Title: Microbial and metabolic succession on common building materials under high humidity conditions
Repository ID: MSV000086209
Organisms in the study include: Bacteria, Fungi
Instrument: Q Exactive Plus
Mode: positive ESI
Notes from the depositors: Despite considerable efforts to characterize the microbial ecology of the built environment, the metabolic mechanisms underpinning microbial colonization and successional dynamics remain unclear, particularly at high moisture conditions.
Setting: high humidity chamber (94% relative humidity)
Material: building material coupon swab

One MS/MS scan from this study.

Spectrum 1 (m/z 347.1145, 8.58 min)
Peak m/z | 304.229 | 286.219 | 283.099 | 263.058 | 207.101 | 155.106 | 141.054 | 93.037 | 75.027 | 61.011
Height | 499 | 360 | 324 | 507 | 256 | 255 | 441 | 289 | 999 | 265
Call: Losses from the precursor: CH2O2 + H2O to 283.099.
